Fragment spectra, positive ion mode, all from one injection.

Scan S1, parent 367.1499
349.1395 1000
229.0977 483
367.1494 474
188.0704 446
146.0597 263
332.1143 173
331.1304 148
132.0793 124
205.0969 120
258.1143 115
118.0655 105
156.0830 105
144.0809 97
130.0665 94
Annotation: Likely 1-beta-D-Glucopyranosyl-L-tryptophan, NC(Cc1cn(C2OC(CO)C(O)C(O)C2O)c2ccccc12)C(=O)O or a close isomer (C17H22N2O7, [M+H]+). RT 92 s.
Candidates for C17H22N2O7 [M+H]+, with the chance of each: Tryptophan 2-C-mannoside, NC(Cc1c(C2OC(CO)C(O)C(O)C2O)[nH]c2ccccc12)C(=O)O 30% | 1-beta-D-Glucopyranosyl-L-tryptophan, NC(Cc1cn(C2OC(CO)C(O)C(O)C2O)c2ccccc12)C(=O)O 22% | O=C(O)C1Cc2c([nH]c3ccccc23)C(C(O)C(O)C(O)C(O)CO)N1 3% | not listed 45%
Assigned peaks: 118.0655 C8H8N+ | 144.0809 C10H10N+ | 146.0597 C9H8NO+ | 188.0704 C11H10NO2+ | 205.0969 C11H13N2O2+ | 229.0977 C13H13N2O2+ | 349.1395 C17H21N2O6+ | 367.1494 C17H23N2O7+ (precursor)

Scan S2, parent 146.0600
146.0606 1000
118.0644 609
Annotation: Ion formula C9H8NO+; adduct and structure open. A better scan would help confirm this. RT 94 s.
Assigned peaks: 118.0644 C8H8N+ | 146.0606 C9H8NO+ (precursor)

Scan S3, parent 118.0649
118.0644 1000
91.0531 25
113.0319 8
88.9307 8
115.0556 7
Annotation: Best ion formula, uncertain: C8H8N+. RT 95 s.

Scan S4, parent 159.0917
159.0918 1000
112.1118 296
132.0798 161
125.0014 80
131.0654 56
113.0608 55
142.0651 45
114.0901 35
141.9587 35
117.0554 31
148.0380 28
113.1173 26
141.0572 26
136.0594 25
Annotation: C10H11N2+; most likely C10H10N2 as [M+H]+. No structure assigned. RT 96 s.

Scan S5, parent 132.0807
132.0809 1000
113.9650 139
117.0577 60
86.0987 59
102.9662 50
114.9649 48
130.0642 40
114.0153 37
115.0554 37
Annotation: Ion formula C9H10N+; adduct and structure open. A better scan would help confirm this. RT 97 s.

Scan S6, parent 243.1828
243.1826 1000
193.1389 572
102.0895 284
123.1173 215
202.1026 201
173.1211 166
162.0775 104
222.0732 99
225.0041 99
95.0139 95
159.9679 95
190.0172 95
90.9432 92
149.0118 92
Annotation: By mass alone: 123.1173 C9H15+. RT 97 s.

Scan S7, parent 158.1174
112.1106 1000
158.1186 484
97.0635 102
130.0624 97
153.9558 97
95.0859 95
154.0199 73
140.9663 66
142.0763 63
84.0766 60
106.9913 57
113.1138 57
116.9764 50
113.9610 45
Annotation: Ion formula C8H16NO2+; adduct and structure open. A better scan would help confirm this. RT 98 s.

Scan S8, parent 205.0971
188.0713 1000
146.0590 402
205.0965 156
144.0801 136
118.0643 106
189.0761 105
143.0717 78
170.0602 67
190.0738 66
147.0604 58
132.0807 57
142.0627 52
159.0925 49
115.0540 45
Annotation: Ion formula C11H13N2O2+; adduct and structure open. A better scan would help confirm this. RT 99 s.
Assigned peaks: 115.0540 C9H7+ | 118.0643 C8H8N+ | 132.0807 C9H10N+ | 144.0801 C10H10N+ | 146.0590 C9H8NO+ | 159.0925 C10H11N2+ | 170.0602 C11H8NO+ | 188.0713 C11H10NO2+ | 205.0965 C11H13N2O2+ (precursor)

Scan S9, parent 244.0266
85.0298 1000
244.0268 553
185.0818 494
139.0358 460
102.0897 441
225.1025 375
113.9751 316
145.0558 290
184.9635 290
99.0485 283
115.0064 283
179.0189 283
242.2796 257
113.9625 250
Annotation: Best ion formula, uncertain: C9H10NO5S+. A better scan would help confirm this. RT 102 s.

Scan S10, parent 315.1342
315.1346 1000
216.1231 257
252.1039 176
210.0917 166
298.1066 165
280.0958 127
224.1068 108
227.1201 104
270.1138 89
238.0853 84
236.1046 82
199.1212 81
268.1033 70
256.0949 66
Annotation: Best ion formula, uncertain: C17H19N2O4+. RT 104 s.

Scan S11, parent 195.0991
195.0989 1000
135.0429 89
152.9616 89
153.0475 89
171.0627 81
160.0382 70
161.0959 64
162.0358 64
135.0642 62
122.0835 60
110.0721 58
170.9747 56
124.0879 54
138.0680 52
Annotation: Best ion formula, uncertain: C9H16NaO3+. A better scan would help confirm this. RT 104 s.

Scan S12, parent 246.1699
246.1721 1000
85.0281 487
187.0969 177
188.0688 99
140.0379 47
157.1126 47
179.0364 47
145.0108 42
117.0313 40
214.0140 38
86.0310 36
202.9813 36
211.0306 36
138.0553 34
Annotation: Precursor loses C3H9N to 187.0969. By mass alone: 85.0281 C4H5O2+. RT 105 s.

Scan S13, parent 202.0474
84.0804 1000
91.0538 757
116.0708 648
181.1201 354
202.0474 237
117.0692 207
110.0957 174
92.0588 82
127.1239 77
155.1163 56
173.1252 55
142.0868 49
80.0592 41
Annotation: Ion formula C9H9NNaO3+; adduct and structure open. This ion alone may not settle the call. Some main peaks are unassigned, so the spectrum may be mixed. RT 108 s.

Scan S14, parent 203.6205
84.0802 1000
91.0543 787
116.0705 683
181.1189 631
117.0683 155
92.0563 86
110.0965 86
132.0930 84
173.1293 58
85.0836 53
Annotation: Unassigned. RT 108 s.

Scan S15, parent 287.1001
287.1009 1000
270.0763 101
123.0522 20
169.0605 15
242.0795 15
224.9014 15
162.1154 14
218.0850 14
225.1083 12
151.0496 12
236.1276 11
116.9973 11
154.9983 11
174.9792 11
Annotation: Ion formula C13H16N2NaO4+; adduct and structure open. RT 109 s.

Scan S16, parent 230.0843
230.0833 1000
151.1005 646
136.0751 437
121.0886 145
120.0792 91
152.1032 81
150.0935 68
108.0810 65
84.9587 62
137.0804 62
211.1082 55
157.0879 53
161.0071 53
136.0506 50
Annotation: Ion formula C10H16NO3S+; adduct and structure open. A better scan would help confirm this. RT 111 s.

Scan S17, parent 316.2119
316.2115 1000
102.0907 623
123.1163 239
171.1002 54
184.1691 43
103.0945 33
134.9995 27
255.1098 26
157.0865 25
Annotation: C16H30NO5+; most likely C16H29NO5 as [M+H]+. No structure assigned. A better scan would help confirm this. RT 112 s.
Candidates for C16H29NO5 [M+H]+, with the chance of each: COC(=O)CCC(=O)OCCN1C(C)(C)CC(O)CC1(C)C 28% | not listed 72%
Assigned peaks: 102.0907 C5H12NO+ | 123.1163 C9H15+ | 157.0865 C8H13O3+ | 184.1691 C11H22NO+ | 316.2115 C16H30NO5+ (precursor)

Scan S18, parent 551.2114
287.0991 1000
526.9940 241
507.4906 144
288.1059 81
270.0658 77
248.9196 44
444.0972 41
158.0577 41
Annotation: Ion formula C26H32N4NaO8+; adduct and structure open. A better scan would help confirm this. RT 113 s.
Assigned peaks: 158.0577 C8H9NNaO+ | 288.1059 C10H19NNaO7+

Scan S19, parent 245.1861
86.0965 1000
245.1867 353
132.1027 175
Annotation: [M+H]+ of C12H24N2O3; a weak lead is Leucylleucine, CC(C)CC(N)C(=O)NC(CC(C)C)C(=O)O or something close to it. Class: Carboxylic acids and derivatives. A better scan would help confirm this. RT 121 s.
Candidates for C12H24N2O3 [M+H]+, with the chance of each: Leucylleucine, CC(C)CC(N)C(=O)NC(CC(C)C)C(=O)O 23% | H-Leu-Ile-OH, CCC(C)C(NC(=O)C(N)CC(C)C)C(=O)O 4% | H-Ile-Leu-OH, CCC(C)C(N)C(=O)NC(CC(C)C)C(=O)O 3% | not listed 70%
Assigned peaks: 86.0965 C5H12N+ | 132.1027 C6H14NO2+ | 245.1867 C12H25N2O3+ (precursor)

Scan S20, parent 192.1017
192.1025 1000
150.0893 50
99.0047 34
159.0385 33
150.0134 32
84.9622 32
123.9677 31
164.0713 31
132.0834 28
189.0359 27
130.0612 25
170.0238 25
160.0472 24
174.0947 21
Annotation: Best ion formula, uncertain: C11H14NO2+. RT 125 s.

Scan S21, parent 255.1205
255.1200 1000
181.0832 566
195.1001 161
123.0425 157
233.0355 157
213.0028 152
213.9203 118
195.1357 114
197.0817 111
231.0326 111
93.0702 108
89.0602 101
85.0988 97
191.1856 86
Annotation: Precursor loses C2H4O2 to 195.1001. By mass alone: 93.0702 C7H9+, 89.0602 C4H9O2+. Commonly read as 89.0602 (polyethylene glycol unit), though other structures fit. RT 129 s.

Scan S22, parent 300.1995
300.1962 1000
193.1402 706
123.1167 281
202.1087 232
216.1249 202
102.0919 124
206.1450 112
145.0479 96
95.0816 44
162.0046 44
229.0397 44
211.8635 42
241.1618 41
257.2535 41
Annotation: By mass alone: 123.1167 C9H15+, 102.0919 C5H12NO+. RT 130 s.

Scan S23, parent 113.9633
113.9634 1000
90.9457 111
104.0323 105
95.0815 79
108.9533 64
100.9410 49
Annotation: Probably not a sample metabolite as such: iron adduct ion, FeC2H4NO+. A better scan would help confirm this. RT 131 s.

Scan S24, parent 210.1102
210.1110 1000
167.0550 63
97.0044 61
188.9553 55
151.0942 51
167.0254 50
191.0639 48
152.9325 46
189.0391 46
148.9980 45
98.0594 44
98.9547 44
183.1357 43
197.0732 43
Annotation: Best ion formula, uncertain: C9H17NNaO3+. A better scan would help confirm this. RT 132 s.

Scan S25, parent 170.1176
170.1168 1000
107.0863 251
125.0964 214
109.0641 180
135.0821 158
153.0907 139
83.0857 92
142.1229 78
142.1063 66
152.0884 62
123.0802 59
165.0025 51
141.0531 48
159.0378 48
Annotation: Ion formula C9H16NO2+; adduct and structure open. RT 133 s.

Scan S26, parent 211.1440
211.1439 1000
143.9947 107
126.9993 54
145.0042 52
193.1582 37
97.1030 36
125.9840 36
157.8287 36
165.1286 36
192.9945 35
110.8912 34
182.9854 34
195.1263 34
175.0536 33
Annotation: Best ion formula, uncertain: C11H19N2O2+. RT 135 s.

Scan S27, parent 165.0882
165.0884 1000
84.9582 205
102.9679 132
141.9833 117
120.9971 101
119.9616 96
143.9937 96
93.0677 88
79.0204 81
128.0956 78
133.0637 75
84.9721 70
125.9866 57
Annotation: Best ion formula, uncertain: C8H14NaO2+. This ion alone may not settle the call. RT 137 s.

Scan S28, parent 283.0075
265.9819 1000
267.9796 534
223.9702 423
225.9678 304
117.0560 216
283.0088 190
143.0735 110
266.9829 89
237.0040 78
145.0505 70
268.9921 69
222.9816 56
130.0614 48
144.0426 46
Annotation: C11H12BrN2O2+; most likely C11H11BrN2O2 as [M+H]+. No structure assigned. Class: Indoles and derivatives. A better scan would help confirm this. RT 140 s.
Candidates for C11H11BrN2O2 [M+H]+, with the chance of each: 5-Bromo-tryptophan, NC(Cc1c[nH]c2ccc(Br)cc12)C(=O)O 17% | 2-amino-3-(6-bromo-1H-indol-3-yl)propanoic acid, NC(Cc1c[nH]c2cc(Br)ccc12)C(=O)O 17% | not listed 66%
Assigned peaks: 143.0735 C10H9N+• | 223.9702 C9H7BrNO+ | 265.9819 C11H9BrNO2+ | 268.9921 C10H10BrN2O2+ | 283.0088 C11H12BrN2O2+ (precursor)

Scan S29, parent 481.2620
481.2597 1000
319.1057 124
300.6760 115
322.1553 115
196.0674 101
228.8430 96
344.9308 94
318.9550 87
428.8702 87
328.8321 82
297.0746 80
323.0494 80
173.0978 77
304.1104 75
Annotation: Ion formula C20H42NaO11+; adduct and structure open. This ion alone may not settle the call. RT 143 s.

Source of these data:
Organism or sample type: Homo sapiens
Mass spectrometer: maXis 4G
Preparation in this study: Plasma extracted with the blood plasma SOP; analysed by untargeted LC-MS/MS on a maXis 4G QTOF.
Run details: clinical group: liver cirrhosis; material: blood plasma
Study: Nobel twin study blood plasma
Tags: blood, serum, twins, NAFLD, Cirrhosis
